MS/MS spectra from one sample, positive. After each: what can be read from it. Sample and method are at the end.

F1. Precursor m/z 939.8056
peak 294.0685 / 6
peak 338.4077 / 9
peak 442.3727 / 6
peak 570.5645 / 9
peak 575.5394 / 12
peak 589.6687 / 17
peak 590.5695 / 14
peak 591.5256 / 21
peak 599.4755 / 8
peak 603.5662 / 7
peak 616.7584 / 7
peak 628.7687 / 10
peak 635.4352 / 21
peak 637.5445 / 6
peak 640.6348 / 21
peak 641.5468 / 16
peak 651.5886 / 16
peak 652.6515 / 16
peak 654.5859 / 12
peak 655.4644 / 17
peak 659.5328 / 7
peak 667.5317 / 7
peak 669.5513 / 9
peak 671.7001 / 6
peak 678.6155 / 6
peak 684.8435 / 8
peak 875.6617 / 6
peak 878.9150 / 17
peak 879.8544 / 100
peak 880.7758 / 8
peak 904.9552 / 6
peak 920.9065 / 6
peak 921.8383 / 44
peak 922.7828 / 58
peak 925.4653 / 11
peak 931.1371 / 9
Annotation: Tentative composition C59H107N2O6+. Another ion of the same compound would help confirm this. tR 1626 s.

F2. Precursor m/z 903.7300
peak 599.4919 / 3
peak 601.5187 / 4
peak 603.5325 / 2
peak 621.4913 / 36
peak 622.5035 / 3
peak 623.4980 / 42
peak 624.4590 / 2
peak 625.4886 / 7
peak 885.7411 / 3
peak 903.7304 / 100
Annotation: Tentative composition C57H98NaO6+. tR 1626 s.

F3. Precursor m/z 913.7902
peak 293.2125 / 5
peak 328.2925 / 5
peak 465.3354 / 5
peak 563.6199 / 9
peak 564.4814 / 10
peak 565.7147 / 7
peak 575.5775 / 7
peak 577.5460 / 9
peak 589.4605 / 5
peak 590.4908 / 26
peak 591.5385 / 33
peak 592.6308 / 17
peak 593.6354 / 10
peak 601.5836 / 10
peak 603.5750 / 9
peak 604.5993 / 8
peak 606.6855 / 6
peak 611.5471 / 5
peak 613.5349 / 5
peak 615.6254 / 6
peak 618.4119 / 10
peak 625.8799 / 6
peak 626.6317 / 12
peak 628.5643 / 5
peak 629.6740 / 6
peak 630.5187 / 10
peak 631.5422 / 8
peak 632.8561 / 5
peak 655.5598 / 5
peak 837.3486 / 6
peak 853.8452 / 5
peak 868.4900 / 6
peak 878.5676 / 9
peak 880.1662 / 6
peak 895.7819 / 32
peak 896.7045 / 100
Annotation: Tentative composition C57H105N2O6+. Another ion of the same compound would help confirm this. tR 1630 s.
Peak formulas, by exact mass: 465.3354 C31H45O3+ | 563.6199 C38H79N2+ | 575.5775 C39H75O2+ | 577.5460 C40H69N2+ | 590.4908 C37H66O5+• | 591.5385 C41H69NO+• | 593.6354 C39H81N2O+ | 601.5836 C36H77N2O4+ | 604.5993 C40H78NO2+ | 611.5471 C40H71N2O2+ | 628.5643 C41H74NO3+ | 630.5187 C40H70O5+• | 631.5422 C39H71N2O4+ | 655.5598 C38H75N2O6+ | 895.7819 C57H103N2O5+ (H2O lost)

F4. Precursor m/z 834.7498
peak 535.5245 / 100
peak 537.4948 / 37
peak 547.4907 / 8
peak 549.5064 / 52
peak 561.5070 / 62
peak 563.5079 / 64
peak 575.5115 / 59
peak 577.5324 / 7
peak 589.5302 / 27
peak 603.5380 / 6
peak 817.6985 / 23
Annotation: Composition C52H100NO6+; not identified further. A better scan would help confirm this. tR 1630 s.

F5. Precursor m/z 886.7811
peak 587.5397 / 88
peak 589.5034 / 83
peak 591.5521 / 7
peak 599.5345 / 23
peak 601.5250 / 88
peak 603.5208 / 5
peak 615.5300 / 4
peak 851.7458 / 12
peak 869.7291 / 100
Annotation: Tentative composition C56H104NO6+. tR 1634 s.
Peak formulas, by exact mass: 587.5397 C39H71O3+ | 589.5034 C37H67NO4+• | 615.5300 C40H71O4+ | 851.7458 C56H99O5+ (H2O + NH3 lost)

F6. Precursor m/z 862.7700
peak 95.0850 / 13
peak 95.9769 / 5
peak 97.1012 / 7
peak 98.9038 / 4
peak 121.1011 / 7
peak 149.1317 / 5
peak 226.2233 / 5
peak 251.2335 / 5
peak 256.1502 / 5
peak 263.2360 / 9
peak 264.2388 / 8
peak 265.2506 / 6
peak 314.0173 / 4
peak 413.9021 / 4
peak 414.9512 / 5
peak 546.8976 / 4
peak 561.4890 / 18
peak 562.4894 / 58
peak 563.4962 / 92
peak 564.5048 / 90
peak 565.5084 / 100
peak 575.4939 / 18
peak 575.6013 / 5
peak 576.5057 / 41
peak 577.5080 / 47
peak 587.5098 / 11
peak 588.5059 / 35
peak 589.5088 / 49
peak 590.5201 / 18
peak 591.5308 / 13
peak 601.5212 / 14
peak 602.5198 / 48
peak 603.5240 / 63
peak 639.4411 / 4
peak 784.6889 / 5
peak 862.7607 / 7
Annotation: Tentative composition C54H102NO6+. What was isolated is the M+2 isotope of that ion. tR 1636 s.

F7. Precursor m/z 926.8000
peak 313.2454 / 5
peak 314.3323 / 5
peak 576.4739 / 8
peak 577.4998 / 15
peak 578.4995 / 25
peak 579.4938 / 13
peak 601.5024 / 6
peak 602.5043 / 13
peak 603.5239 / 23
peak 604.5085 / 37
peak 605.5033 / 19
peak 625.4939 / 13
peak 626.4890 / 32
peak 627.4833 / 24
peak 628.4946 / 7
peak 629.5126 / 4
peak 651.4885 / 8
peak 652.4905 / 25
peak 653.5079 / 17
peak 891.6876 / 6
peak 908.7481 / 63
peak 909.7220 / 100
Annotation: Tentative composition C59H106NO6+. What was isolated is the M+2 isotope of that ion. tR 1639 s.

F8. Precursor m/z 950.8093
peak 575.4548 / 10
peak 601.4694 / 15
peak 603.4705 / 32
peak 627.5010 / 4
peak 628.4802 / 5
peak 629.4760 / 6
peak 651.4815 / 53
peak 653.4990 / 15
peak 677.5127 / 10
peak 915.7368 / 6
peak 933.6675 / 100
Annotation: Tentative composition C61H108NO6+. A better scan would help confirm this. Some main peaks are unassigned, so the spectrum may be mixed. tR 1639 s.

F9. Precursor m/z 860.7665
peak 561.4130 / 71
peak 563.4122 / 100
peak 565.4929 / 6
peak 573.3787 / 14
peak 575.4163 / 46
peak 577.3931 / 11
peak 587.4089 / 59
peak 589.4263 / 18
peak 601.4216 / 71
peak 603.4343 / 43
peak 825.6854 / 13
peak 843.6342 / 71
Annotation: Tentative composition C54H102NO6+. A better scan would help confirm this. Some main peaks are unassigned, so the spectrum may be mixed. tR 1640 s.

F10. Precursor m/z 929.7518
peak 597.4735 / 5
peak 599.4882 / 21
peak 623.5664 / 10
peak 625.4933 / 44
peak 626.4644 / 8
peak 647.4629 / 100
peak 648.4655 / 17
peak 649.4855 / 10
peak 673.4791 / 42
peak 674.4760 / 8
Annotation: Tentative composition C59H102NaO6+. tR 1641 s.
Peak formulas, by exact mass: 625.4933 C42H66NaO2+ | 647.4629 C40H64NaO5+ | 673.4791 C42H66NaO5+

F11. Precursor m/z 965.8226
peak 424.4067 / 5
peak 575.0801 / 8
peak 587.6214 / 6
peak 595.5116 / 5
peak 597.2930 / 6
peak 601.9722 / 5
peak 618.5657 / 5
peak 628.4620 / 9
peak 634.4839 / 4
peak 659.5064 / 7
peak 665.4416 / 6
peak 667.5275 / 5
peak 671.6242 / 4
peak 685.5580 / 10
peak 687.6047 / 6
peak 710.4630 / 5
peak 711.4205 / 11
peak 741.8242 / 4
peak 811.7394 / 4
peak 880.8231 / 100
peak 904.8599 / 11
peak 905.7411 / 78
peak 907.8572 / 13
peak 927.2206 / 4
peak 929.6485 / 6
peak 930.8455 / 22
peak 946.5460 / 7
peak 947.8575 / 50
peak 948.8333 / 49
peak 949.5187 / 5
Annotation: Tentative composition C61H109N2O6+. Another ion of the same compound would help confirm this. tR 1641 s.
Peak formulas, by exact mass: 587.6214 C40H79N2+ | 618.5657 C36H76NO6+ | 667.5275 C43H71O5+ | 880.8231 C59H108O4+• | 905.7411 C58H99NO6+•

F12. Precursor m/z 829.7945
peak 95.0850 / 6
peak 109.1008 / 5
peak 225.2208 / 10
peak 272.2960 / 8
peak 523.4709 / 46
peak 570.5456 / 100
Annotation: Small ions: 109.1008 C8H13+, 95.0850 C7H11+. No formula scored well. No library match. tR 1642 s.

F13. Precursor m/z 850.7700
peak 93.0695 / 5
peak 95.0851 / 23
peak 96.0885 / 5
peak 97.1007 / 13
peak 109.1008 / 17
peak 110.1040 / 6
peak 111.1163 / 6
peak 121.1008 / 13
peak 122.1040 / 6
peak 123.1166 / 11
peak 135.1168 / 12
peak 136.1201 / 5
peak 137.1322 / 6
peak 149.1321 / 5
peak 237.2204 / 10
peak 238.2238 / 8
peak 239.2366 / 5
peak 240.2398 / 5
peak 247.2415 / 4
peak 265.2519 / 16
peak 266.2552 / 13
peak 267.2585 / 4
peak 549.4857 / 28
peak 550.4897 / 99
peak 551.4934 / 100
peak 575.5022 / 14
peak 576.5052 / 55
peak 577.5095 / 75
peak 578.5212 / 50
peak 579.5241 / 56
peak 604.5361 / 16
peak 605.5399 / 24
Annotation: Composition C53H102NO6+; not identified further. What was isolated is the M+2 isotope of that ion. tR 1645 s.

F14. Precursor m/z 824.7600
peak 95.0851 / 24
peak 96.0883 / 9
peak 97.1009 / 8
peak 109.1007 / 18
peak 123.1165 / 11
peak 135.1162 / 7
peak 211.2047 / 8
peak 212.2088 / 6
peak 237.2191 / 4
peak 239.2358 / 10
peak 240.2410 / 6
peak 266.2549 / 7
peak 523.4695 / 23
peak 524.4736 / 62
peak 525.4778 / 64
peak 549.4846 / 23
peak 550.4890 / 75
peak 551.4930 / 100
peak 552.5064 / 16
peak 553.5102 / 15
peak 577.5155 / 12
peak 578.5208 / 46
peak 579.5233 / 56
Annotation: Tentative composition C51H100NO6+. What was isolated is the M+2 isotope of that ion. tR 1647 s.

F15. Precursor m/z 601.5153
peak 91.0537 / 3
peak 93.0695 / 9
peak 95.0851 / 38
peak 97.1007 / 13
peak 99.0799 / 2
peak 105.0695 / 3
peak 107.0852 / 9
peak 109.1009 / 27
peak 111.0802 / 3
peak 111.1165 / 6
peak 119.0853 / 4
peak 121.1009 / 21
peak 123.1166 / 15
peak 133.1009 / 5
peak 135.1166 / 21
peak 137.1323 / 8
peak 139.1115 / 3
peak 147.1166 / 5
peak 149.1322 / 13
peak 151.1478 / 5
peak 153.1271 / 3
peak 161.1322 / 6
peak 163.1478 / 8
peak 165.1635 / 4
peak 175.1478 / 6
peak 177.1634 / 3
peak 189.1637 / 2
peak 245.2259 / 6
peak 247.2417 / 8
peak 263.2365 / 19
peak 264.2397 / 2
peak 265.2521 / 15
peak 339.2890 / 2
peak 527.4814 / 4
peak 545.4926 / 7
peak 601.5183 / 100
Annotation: Ion C39H69O4+, likely [M+H-H2O]+ of C39H70O5; structure open. tR 1649 s.
Peak formulas, by exact mass: 91.0537 C7H7+ | 93.0695 C7H9+ | 95.0851 C7H11+ | 97.1007 C7H13+ | 99.0799 C6H11O+ | 105.0695 C8H9+ | 107.0852 C8H11+ | 109.1009 C8H13+ | 111.0802 C7H11O+ | 111.1165 C8H15+ | 119.0853 C9H11+ | 121.1009 C9H13+ | 123.1166 C9H15+ | 133.1009 C10H13+ | 135.1166 C10H15+ | 137.1323 C10H17+ | 139.1115 C9H15O+ | 147.1166 C11H15+ | 149.1322 C11H17+ | 151.1478 C11H19+ | 153.1271 C10H17O+ | 161.1322 C12H17+ | 163.1478 C12H19+ | 165.1635 C12H21+ | 175.1478 C13H19+ | 177.1634 C13H21+ | 189.1637 C14H21+ | 245.2259 C18H29+ | 247.2417 C18H31+ | 263.2365 C18H31O+ | 265.2521 C18H33O+ | 339.2890 C21H39O3+ | 527.4814 C36H63O2+ (C3H6O2 lost) | 545.4926 C36H65O3+ (C3H4O lost) | 601.5183 precursor

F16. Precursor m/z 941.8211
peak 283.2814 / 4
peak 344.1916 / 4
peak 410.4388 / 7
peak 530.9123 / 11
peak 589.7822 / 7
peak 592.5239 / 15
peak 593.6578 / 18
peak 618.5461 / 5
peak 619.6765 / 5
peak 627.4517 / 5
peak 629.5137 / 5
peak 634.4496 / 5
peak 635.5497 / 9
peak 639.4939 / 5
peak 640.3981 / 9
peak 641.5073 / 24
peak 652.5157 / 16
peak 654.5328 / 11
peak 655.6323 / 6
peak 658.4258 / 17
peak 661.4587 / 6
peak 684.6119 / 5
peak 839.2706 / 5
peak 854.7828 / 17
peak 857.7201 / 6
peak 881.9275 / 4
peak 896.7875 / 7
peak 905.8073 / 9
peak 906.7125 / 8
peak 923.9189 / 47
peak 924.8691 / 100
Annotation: Composition C59H109N2O6+; not identified further. Another ion of the same compound would help confirm this. tR 1651 s.

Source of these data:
Sample origin: Homo sapiens
Acquired on: LTQ Velos ETD
Clinical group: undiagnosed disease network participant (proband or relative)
Method: LC-MS/MS lipidomics, positive mode
Material: blood plasma
Dataset: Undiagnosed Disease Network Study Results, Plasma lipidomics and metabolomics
